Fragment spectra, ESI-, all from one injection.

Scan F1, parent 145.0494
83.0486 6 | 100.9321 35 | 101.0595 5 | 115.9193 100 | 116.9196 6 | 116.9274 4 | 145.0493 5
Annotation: Reads as inorganic or metal-containing ion. Confidence 0.80. The spectrum may be mixed. RT 822 s. Energy setting: 21.5.

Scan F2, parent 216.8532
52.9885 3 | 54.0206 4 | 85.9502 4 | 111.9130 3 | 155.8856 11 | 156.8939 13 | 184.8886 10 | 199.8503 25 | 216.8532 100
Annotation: Reads as inorganic or metal-containing ion. Confidence 0.80. RT 818 s. Energy setting: 21.5.

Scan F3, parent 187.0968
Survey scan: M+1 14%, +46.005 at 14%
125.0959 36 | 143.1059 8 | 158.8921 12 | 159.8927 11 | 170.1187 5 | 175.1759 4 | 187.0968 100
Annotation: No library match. No formula scored well. Mass differences fit CO2 to 143.1059. RT 818 s. Energy setting: 21.5.

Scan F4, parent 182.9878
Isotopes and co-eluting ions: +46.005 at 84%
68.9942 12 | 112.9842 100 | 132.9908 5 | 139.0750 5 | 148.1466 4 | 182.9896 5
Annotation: Reads as inorganic or metal-containing ion. A better scan would help confirm this. Confidence 0.78. RT 820 s. Energy setting: 21.5.

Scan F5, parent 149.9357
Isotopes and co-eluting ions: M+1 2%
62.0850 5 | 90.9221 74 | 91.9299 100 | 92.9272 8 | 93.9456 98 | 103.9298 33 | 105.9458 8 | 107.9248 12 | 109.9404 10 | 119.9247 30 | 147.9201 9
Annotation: Reads as inorganic or metal-containing ion. Confidence 0.80. RT 821 s. Energy setting: 21.5.

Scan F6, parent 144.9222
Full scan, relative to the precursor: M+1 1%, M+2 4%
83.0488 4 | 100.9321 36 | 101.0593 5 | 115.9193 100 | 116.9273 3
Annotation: Reads as inorganic or metal-containing ion. Confidence 0.80. RT 820 s. Energy setting: 21.5.

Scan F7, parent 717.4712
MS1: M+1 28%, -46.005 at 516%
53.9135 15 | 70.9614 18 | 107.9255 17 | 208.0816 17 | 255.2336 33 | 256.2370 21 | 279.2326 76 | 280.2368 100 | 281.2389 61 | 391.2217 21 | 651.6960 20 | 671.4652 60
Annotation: Tentative composition C38H70O10P-. A better scan would help confirm this. RT 820 s. Energy setting: 21.5.

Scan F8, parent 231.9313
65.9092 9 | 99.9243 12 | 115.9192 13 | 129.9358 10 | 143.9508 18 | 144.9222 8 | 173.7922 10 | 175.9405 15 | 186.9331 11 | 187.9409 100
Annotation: Reads as inorganic or metal-containing ion. Confidence 0.80. RT 817 s. Energy setting: 21.5.

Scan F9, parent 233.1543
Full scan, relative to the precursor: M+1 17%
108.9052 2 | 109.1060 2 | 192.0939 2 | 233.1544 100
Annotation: Tentative composition C15H21O2-. A better scan would help confirm this. RT 817 s. Energy setting: 21.5.

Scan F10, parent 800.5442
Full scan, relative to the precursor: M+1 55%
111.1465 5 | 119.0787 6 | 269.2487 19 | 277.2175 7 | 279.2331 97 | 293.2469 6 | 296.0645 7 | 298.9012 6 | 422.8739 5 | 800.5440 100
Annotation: Likely the lipid PS 37:2 (C43H80NO10P, [M-H]-). Confidence 0.78. RT 818 s. Energy setting: 21.5.
Peak formulas, by exact mass: m/z 269.2487 C17H33O2-; m/z 277.2175 C18H29O2-; m/z 279.2331 C18H31O2-; m/z 800.5440 precursor

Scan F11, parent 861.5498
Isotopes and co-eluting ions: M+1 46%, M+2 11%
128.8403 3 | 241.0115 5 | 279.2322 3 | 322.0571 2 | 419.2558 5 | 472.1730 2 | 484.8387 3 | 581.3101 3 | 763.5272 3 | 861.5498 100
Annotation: Tentatively the lipid PI 36:2 (C45H83O13P, [M-H]-). Confidence 0.56. RT 816 s. Energy setting: 21.5.
Peak formulas, by exact mass: m/z 241.0115 C6H10O8P-; m/z 279.2322 C18H31O2-; m/z 419.2558 C21H40O6P-; m/z 581.3101 C27H50O11P-; m/z 763.5272 C44H76O8P- loss of CH6O5; m/z 861.5498 precursor

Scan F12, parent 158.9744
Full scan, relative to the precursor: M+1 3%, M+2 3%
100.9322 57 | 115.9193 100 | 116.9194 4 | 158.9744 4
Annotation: Reads as inorganic or metal-containing ion. Confidence 0.80. RT 820 s. Energy setting: 21.5.

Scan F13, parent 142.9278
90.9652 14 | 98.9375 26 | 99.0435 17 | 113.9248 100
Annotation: Reads as inorganic or metal-containing ion. Confidence 0.80. RT 817 s. Energy setting: 21.5.

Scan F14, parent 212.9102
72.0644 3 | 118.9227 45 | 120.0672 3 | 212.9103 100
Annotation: Reads as inorganic or metal-containing ion. A better scan would help confirm this. Confidence 0.78. RT 824 s. Energy setting: 21.5.

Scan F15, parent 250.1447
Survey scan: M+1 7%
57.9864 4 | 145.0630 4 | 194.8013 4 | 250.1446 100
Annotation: Reads as inorganic or metal-containing ion. A better scan would help confirm this. Confidence 0.78. RT 821 s. Energy setting: 21.5.

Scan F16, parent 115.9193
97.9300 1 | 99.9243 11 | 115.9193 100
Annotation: Reads as inorganic or metal-containing ion. A better scan would help confirm this. Confidence 0.78. RT 818 s. Energy setting: 21.5.

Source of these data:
Organism: Solanum lycopersicum
Acquired on: Thermo Q Exactive Plus Orbitrap
Strain: Moneymaker
Treatment: control (no waterlogging)
Extract: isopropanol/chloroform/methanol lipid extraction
Method: C30 reversed phase, negative mode
Material: roots
Study: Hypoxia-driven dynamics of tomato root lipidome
